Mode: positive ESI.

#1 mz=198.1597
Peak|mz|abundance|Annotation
1|91.055|100|C7H7+ (C3H13N3O lost)
2|97.077|3|
3|98.097|3|
4|106.065|3|
5|111.092|5|C6H11N2+ (C4H9NO lost)
6|125.108|5|C7H13N2+ (C3H7NO lost)
7|127.087|2|
8|127.123|3|
9|139.087|3|
10|139.123|5|C8H15N2+ (C2H5NO lost)
11|140.107|3|
12|153.102|3|
13|153.139|7|C9H17N2+ (CH3NO lost)
14|180.150|3|
15|181.101|8|
16|181.133|5|
17|181.170|5|
18|198.160|52|C10H20N3O+ precursor
Which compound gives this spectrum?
Best ion formula, uncertain: C10H20N3O+. Estimated probability 0.70. Elutes at 0.3 min.

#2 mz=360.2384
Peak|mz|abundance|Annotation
1|81.070|10|C6H9+
2|84.081|11|C5H10N+
3|88.076|2|
4|91.055|3|
5|95.086|3|
6|102.092|10|C5H12NO+
7|106.087|6|C4H12NO2+
8|115.039|5|C5H7O3+
9|116.108|18|C6H14NO+
10|123.117|27|C9H15+
11|146.118|86|C7H16NO2+
12|159.065|6|C7H11O4+
13|172.133|4|
14|220.118|13|C9H18NO5+ (C9H16O lost)
15|260.150|34|C12H22NO5+ (C6H12O lost)
16|304.679|2|
17|339.421|2|
18|360.238|100|C18H34NO6+ precursor
Annotation?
C18H34NO6+; most likely C18H33NO6 as [M+H]+. No structure assigned. Estimated probability 0.75. Elutes at 0.7 min.
Structure candidates for C18H33NO6 [M+H]+, most likely first: CC(C)(O)CON1C(C)(C)CC(OC(=O)CCCC(=O)O)CC1(C)C: 4%; COC(=O)CCC(=O)OC1CC(C)(C)N(OCC(C)(C)O)C(C)(C)C1: 4%; CC1(C)CC(O)CC(C)(C)N1CCOC(=O)CCCC(=O)OCCO (in silico): 3%; other: 89%

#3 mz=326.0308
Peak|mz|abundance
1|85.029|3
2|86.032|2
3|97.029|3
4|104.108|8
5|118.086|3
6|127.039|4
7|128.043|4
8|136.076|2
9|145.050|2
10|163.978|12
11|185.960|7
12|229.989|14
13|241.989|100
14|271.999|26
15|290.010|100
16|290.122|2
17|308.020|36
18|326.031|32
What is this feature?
Neutral losses: 2 H2O to 290.010, 3 H2O to 271.999, C6H10O5 to 163.978. Fragments with one fitting formula: 104.108 C5H14NO+. Ranked ion formulas (unconfirmed): C8H14N3O7P2+ (84% of fragment height). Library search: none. Elutes at 0.7 min.

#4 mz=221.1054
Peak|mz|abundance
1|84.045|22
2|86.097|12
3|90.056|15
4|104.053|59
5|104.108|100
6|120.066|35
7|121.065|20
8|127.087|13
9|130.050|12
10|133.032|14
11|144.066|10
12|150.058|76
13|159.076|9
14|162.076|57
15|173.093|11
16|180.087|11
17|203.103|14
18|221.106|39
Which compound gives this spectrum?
Fragments with one fitting formula: 127.087 C6H11N2O+, 104.108 C5H14NO+, 90.056 C3H8NO2+, 86.097 C5H12N+, 84.045 C4H6NO+. Commonly read as 104.108 (choline), 84.045 (glutamate or glutamine fragment), though other structures fit. No confident formula. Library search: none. Elutes at 0.7 min.

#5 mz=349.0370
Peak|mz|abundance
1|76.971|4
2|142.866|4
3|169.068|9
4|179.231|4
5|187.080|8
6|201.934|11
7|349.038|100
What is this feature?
The ion is C12H14KN4O4S+. Another ion of the same compound would help confirm this. Elutes at 0.7 min.

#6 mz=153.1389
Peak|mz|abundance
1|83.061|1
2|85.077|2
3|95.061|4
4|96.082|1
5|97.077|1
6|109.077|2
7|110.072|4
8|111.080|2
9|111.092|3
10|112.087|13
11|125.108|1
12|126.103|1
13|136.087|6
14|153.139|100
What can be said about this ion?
The ion is C9H17N2+. Another ion of the same compound would help confirm this. Elutes at 0.8 min.

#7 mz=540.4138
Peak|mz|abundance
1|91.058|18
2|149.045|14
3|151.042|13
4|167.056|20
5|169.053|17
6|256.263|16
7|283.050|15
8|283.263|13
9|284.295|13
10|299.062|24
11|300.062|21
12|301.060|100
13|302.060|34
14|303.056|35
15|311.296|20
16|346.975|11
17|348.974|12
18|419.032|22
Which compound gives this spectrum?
Fragments with one fitting formula: 149.045 C5H9O5+. No confident formula. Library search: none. Elutes at 0.9 min.

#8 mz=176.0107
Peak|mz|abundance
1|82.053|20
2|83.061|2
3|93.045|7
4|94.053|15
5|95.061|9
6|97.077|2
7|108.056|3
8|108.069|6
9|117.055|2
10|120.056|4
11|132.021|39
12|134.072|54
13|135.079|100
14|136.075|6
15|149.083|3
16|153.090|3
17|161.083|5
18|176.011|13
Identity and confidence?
Neutral losses: CO2 to 132.021. No confident formula. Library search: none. Elutes at 1.0 min.

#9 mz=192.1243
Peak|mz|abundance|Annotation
1|83.061|13|C4H7N2+ (C5H7N3 lost)
2|98.072|12|C4H8N3+ (C5H6N2 lost)
3|108.057|14|C5H6N3+ (C4H8N2 lost)
4|109.076|23|C6H9N2+ (C3H5N3 lost)
5|110.072|43|C5H8N3+ (C4H6N2 lost)
6|111.080|32|
7|112.088|30|C5H10N3+ (C4H4N2 lost)
8|119.050|90|
9|124.087|16|C6H10N3+ (C3H4N2 lost)
10|134.072|27|C7H8N3+ (C2H6N2 lost)
11|136.087|18|C7H10N3+ (C2H4N2 lost)
12|148.088|12|C8H10N3+ (CH4N2 lost)
13|149.082|30|C7H9N4+ (C2H5N lost)
14|150.103|29|C8H12N3+ (CH2N2 lost)
15|151.098|57|C7H11N4+ (C2H3N lost)
16|152.106|21|C7H12N4+•
17|175.098|45|C9H11N4+ (NH3 lost)
18|192.126|100|C9H14N5+ precursor
What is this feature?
The ion is C9H14N5+. Estimated probability 1.00. Elutes at 1.0 min.

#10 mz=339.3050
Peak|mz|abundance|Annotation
1|81.071|28|C6H9+
2|93.070|13|C7H9+
3|95.086|34|C7H11+
4|107.086|25|C8H11+
5|109.102|23|C8H13+
6|119.086|12|C9H11+
7|121.102|20|C9H13+
8|123.117|12|C9H15+
9|135.117|17|C10H15+
10|147.117|13|C11H15+ (C14H24 lost)
11|149.133|19|C11H17+ (C14H22 lost)
12|159.117|17|C12H15+ (C13H24 lost)
13|161.133|12|C12H17+ (C13H22 lost)
14|175.148|13|C13H19+ (C12H20 lost)
15|189.164|14|C14H21+ (C11H18 lost)
16|215.180|18|C16H23+ (C9H16 lost)
17|229.196|13|C17H25+ (C8H14 lost)
18|339.305|100|C25H39+ precursor
Identity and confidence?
Best ion formula, uncertain: C25H39+. Estimated probability 0.58. Elutes at 1.0 min.
Structure candidates for C25H42O2 [M+H-2H2O]+, most likely first: CC(=CCCC(C)C1CCC2(C)CC3(O)C(C)CCC3C(C)=CCC12)CO: 11%; CC(=CCCC(C)C1(O)CCC(C)=CCC=C(C)CCC=C(C)CC1)CO: 4%; other: 85%

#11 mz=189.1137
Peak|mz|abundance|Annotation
1|84.081|100|C5H10N+ (C5H3N3 lost)
2|86.097|10|
3|100.076|3|
4|106.905|3|
5|107.061|10|C6H7N2+ (C4H6N2 lost)
6|120.965|5|
7|121.076|2|
8|121.973|3|
9|130.050|2|
10|130.087|72|
11|144.139|2|
12|147.931|2|
13|148.087|21|C8H10N3+ (C2H3N lost)
14|149.071|3|
15|149.095|2|
16|172.087|16|C10H10N3+ (NH3 lost)
17|172.108|3|
18|189.114|73|C10H13N4+ precursor
Identity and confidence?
Best ion formula, uncertain: C10H13N4+. Possibly formed in the source. Estimated probability 0.80. Elutes at 1.1 min.

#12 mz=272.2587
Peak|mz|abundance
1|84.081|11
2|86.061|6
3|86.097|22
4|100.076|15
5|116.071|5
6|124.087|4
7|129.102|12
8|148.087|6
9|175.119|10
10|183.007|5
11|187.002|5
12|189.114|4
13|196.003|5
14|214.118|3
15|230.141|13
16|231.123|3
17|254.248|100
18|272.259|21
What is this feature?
C16H34NO2+; most likely C16H33NO2 as [M+H]+. No structure assigned. Elutes at 1.1 min.

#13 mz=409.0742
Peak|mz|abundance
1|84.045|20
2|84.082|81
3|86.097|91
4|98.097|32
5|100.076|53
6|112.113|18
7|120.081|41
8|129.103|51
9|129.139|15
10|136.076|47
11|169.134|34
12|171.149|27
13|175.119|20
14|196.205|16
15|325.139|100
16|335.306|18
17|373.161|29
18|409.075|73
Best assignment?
Fragments with one fitting formula: 129.139 C7H17N2+, 129.103 C6H13N2O+, 120.081 C8H10N+, 112.113 C7H14N+, 100.076 C5H10NO+, 98.097 C6H12N+, 86.097 C5H12N+, 84.082 C5H10N+, 84.045 C4H6NO+. Commonly read as 120.081 (phenylalanine immonium), 84.082 (lysine or pipecolate immonium), 84.045 (glutamate or glutamine fragment), though other structures fit. No confident formula. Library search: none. Elutes at 1.1 min.

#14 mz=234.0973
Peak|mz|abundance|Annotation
1|84.081|26|C5H10N+ (C4H6O6 lost)
2|90.056|30|C3H8NO2+ (C6H8O4 lost)
3|91.055|12|C7H7+ (C2H9NO6 lost)
4|97.029|36|C5H5O2+ (C4H11NO4 lost)
5|102.056|34|C4H8NO2+ (C5H8O4 lost)
6|112.040|10|C5H6NO2+ (C4H10O4 lost)
7|119.050|13|C8H7O+ (CH9NO5 lost)
8|127.039|15|C6H7O3+ (C3H9NO3 lost)
9|129.103|11|
10|137.060|10|C8H9O2+ (CH7NO4 lost)
11|143.058|24|
12|168.066|15|C8H10NO3+ (CH6O3 lost)
13|170.081|23|C8H12NO3+ (CH2O2 + H2O lost)
14|188.092|41|C8H14NO4+ (CH2O2 lost)
15|199.016|19|
16|216.087|100|
17|217.026|54|
18|234.097|64|C9H16NO6+ precursor
What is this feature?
The ion is C9H16NO6+. Likely class: Carboxylic acids and derivatives. Estimated probability 1.00. Elutes at 1.1 min.

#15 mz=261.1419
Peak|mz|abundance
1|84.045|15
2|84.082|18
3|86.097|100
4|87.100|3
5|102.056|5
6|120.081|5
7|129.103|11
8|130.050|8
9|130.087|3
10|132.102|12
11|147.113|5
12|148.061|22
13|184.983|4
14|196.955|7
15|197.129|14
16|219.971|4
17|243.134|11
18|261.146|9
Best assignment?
Fragments with one fitting formula: 132.102 C6H14NO2+, 120.081 C8H10N+, 86.097 C5H12N+, 84.082 C5H10N+. Commonly read as 86.097 (leucine or isoleucine immonium), 84.082 (lysine or pipecolate immonium), though other structures fit. No confident formula. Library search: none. Elutes at 1.1 min.

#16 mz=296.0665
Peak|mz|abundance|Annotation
1|84.045|3|
2|84.081|3|
3|86.097|19|C5H12N+
4|88.040|3|
5|104.108|100|C5H14NO+ (C3H6KO5P lost)
6|130.050|4|C5H8NO3+ (C3H12KO3P lost)
7|136.076|4|
8|172.061|4|
9|184.061|3|
10|196.060|4|
11|214.071|4|
12|221.942|4|
13|231.927|12|
14|236.993|29|C5H11KO6P+ (C3H9N lost)
15|249.937|9|
16|260.077|8|
17|278.087|6|
18|296.066|31|C8H20KNO6P+ precursor
Best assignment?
Likely Glycero-3-phosphocholine, C[N+](C)(C)CCOP(=O)([O-])OCC(O)CO or a close isomer (C8H20NO6P, [M+K]+). Estimated probability 0.81. Elutes at 1.1 min.
Structure candidates for C8H20NO6P [M+K]+, most likely first: Glycero-3-phosphocholine, C[N+](C)(C)CCOP(=O)([O-])OCC(O)CO: 41%; other: 59%

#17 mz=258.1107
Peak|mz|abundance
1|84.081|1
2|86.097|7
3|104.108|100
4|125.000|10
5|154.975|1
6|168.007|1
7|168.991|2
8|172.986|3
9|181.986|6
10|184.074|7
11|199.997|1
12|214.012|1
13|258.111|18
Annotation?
Fragments with one fitting formula: 104.108 C5H14NO+, 86.097 C5H12N+. Commonly read as 104.108 (choline), though other structures fit. Ranked ion formulas (unconfirmed): C8H21NO6P+ (57% of fragment height); C10H21KNO4+ (57% of fragment height). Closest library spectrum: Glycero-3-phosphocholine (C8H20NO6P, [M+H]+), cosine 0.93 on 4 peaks; too weak to name it. Elutes at 1.1 min.

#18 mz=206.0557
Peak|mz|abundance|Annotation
1|86.097|24|C5H12N+ (H2NaO4P lost)
2|107.061|1|
3|113.964|3|
4|114.966|1|
5|115.980|1|
6|124.087|3|
7|131.974|2|
8|146.982|100|C2H5NaO4P+ (C3H9N lost)
9|148.087|4|
10|165.114|2|
11|175.964|1|
12|177.980|1|
13|206.056|31|C5H14NNaO4P+ precursor
Best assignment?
[M+Na]+ of C5H14NO4P, probably Phosphocholine, C[N+](C)(C)CCOP(=O)([O-])O. Estimated probability 0.82. Elutes at 1.2 min.
Structure candidates for C5H14NO4P [M+Na]+, most likely first: Phosphocholine, C[N+](C)(C)CCOP(=O)([O-])O: 82%; other: 18%

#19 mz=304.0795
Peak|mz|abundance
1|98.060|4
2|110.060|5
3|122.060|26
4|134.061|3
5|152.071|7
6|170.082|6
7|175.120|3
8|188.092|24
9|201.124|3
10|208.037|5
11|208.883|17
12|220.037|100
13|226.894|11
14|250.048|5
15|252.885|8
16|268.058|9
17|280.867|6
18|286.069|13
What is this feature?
Neutral losses: H2O to 286.069. Ranked ion formulas (unconfirmed): C13H15NNaO6+ (69% of fragment height). If right, neutral C13H15NO6, [M+Na]+. Assuming C13H15NNaO6+: fragment formulas: 286.069 C13H13NNaO5+, 170.082 C8H12NO3+, 152.071 C8H10NO2+, 122.060 C7H8NO+, 110.060 C6H8NO+, 98.060 C5H8NO+. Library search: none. Elutes at 1.2 min.

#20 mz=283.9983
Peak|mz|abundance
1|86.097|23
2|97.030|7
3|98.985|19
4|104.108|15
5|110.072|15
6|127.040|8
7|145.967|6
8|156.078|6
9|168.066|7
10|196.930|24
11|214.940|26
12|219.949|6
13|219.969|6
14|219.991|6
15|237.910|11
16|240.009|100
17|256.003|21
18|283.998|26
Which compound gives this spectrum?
Neutral losses: CO to 256.003, CO2 to 240.009. No confident formula. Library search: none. Elutes at 1.2 min.

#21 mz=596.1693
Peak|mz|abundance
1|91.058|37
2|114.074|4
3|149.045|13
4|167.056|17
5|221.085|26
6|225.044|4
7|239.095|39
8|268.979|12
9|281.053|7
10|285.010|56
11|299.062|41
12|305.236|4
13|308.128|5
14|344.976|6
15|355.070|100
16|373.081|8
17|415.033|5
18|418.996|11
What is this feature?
Likely siloxane background ion. Estimated probability 0.95. Elutes at 11.0 min.

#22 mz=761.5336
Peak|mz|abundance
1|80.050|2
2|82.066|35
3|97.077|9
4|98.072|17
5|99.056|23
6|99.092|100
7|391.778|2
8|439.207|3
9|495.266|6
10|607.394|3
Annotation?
Fragments with one fitting formula: 99.092 C5H11N2+, 99.056 C4H7N2O+, 98.072 C4H8N3+, 97.077 C5H9N2+, 82.066 C5H8N+. No confident formula. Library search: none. Elutes at 11.9 min.

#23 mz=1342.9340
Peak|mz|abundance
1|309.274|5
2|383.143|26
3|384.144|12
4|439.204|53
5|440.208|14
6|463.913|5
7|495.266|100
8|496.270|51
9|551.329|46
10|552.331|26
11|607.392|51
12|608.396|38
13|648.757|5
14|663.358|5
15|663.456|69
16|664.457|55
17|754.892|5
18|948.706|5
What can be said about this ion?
The ion is C84H130NO8P2+. Another ion of the same compound would help confirm this. Some main peaks are unassigned, so the spectrum may be mixed. Elutes at 11.9 min.

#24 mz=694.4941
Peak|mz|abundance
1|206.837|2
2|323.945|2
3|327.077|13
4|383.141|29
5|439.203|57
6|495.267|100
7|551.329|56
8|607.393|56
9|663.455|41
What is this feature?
Neutral losses: CH5N to 663.455. Ranked ion formulas (unconfirmed): C36H74NO7P2+ (94% of fragment height). If right, neutral C36H73NO7P2, [M+H]+. Assuming C36H74NO7P2+: assigned ions: 663.455 C35H69O7P2+, 607.393 C31H61O7P2+, 551.329 C27H53O7P2+, 495.267 C23H45O7P2+, 439.203 C19H37O7P2+, 383.141 C15H29O7P2+, 327.077 C11H21O7P2+. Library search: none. Elutes at 11.9 min.

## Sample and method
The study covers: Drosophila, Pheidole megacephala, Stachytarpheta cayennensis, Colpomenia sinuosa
Acquired on: Q Exactive
Sample: material: insect; extract: methanol-water (4:1); method: C18 reverse phase, positive mode, Q Exactive; latitude and longitude as deposited: 21.64 N, 158.06 W
Project: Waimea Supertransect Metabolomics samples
